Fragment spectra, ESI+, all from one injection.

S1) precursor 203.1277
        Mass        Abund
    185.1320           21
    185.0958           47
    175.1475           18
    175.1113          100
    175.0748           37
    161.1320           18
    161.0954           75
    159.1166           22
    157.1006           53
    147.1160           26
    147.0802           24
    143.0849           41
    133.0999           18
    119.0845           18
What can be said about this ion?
The ion is C10H19O4+. Possibly formed in the source. Eluted at 8.1 min.

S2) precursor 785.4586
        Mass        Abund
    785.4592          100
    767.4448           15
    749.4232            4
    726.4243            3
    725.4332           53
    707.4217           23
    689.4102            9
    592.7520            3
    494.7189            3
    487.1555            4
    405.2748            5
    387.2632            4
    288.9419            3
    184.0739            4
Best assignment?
Losses from the precursor: H2O to 767.4448, C2H4O2 to 725.4332. Eluted at 7.7 min.

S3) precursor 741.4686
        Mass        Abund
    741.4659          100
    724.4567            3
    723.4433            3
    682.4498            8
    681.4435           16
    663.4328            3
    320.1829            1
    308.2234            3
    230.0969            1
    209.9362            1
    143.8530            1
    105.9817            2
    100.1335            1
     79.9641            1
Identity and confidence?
Best ion formula, uncertain: C45H66NaO7+. This scan alone may not settle the call. Eluted at 7.8 min.

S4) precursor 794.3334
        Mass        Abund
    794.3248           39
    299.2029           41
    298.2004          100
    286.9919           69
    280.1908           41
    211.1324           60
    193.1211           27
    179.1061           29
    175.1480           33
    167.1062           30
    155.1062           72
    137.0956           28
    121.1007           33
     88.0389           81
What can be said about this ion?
Low-mass fragments fit 167.1062 C10H15O2+, 155.1062 C9H15O2+, 137.0956 C9H13O+, 121.1007 C9H13+, 88.0389 C3H6NO2+. Eluted at 8.0 min.

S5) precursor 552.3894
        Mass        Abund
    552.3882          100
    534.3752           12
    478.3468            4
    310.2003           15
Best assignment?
C31H54NO7+; most likely C31H53NO7 as [M+H]+. No structure assigned. Class: Steroids and steroid derivatives. (p = 0.72). Eluted at 7.8 min.
Fragment ions: 552.3882 C31H54NO7+ precursor | 534.3752 C31H52NO6+ | 310.2003 C17H28NO4+

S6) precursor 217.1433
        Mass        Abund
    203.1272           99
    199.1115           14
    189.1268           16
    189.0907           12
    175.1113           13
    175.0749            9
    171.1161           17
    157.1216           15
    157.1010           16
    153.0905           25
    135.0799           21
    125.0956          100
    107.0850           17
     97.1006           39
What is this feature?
Tentatively Dimethyl azelate, COC(=O)CCCCCCCC(=O)OC (C11H20O4, [M+H]+). Class: Fatty Acyls. (p = 0.66). Eluted at 8.1 min.
Chance of each structure for C11H20O4 [M+H]+: Dimethyl azelate, COC(=O)CCCCCCCC(=O)OC 0.66 | 10-Methoxy-10-oxodecanoic acid, COC(=O)CCCCCCCCC(=O)O 0.04 | not listed 0.30
Fragment ions: 203.1272 C10H19O4+ | 157.1216 C9H17O2+ | 153.0905 C9H13O2+ | 135.0799 C9H11O+ | 125.0956 C8H13O+ | 107.0850 C8H11+ | 97.1006 C7H13+

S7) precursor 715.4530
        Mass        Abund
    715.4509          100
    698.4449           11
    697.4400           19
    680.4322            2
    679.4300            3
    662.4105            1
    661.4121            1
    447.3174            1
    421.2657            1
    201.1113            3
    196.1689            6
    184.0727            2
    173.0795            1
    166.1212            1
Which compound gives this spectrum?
Best ion formula, uncertain: C40H63N2O9+. (p = 0.68). Eluted at 7.8 min.
Fragment ions: 715.4509 C40H63N2O9+ precursor | 698.4449 C40H62N2O8+• | 697.4400 C40H61N2O8+ | 679.4300 C40H59N2O7+ | 201.1113 C10H17O4+ | 196.1689 C12H22NO+ | 184.0727 C9H12O4+• | 173.0795 C8H13O4+ | 166.1212 C10H16NO+

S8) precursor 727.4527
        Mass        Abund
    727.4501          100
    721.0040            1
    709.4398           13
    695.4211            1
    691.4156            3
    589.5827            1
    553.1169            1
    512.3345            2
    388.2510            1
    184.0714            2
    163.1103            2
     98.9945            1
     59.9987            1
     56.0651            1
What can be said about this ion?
C41H63N2O9+; most likely C41H62N2O9 as [M+H]+. No structure assigned. This scan alone may not settle the call. (p = 0.71). Eluted at 7.8 min.
Fragment ions: 727.4501 C41H63N2O9+ precursor | 709.4398 C41H61N2O8+ | 512.3345 C31H46NO5+ | 184.0714 C9H12O4+• | 163.1103 C11H15O+

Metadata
Source given for the study: environmental samples
MS platform: LTQ Orbitrap Elite
Study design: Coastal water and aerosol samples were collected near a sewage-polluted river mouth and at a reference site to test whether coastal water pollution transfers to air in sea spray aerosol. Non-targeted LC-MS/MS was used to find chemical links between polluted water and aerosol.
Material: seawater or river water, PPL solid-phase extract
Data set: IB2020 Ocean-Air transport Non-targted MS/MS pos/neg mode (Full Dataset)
